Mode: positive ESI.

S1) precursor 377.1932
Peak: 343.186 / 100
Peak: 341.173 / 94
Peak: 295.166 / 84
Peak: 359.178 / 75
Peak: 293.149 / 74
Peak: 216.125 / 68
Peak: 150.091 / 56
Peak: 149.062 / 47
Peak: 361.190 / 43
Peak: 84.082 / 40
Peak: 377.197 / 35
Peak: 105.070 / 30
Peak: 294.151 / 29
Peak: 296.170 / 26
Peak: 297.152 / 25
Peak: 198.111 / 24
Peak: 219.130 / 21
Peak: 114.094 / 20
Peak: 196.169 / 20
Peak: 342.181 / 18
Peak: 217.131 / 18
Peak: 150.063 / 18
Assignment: Tentative composition C16H29N2O8+. The call may need more than this one scan. Elutes at 123 s.

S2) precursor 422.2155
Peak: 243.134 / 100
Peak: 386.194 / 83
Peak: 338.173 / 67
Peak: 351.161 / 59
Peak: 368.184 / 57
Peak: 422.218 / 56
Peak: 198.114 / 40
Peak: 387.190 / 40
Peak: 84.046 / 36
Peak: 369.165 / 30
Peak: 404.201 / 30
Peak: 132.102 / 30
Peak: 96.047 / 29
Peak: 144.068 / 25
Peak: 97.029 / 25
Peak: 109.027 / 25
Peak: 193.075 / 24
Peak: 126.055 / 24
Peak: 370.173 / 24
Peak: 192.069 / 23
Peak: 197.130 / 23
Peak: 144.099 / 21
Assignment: Mass differences fit 2 H2O to 386.194, 3 H2O to 368.184. Small ions: 84.046 C4H6NO+. Possible markers: 84.046 (glutamate or glutamine fragment). Elutes at 123 s.

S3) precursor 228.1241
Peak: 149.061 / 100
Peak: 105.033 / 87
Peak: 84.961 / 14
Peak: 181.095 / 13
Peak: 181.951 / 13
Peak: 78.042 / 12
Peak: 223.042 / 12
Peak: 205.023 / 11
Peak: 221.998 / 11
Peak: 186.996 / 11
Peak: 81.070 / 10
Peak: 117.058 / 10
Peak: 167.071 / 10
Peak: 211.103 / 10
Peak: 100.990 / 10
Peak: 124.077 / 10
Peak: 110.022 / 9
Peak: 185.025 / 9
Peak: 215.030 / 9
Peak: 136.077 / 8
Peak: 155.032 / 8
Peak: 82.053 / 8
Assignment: Tentative composition C11H18NO4+. Some main peaks are unassigned, so the spectrum may be mixed. Elutes at 123 s.

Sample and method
Sample origin: Homo sapiens
MS platform: maXis
This injection: material: stool; extract: ethanol extraction; clinical group: rotavirus vaccine responder; recent antibiotic use: Never
Data set: CMI - UVA Fecal Metabolomics 10.11.2018
Accession: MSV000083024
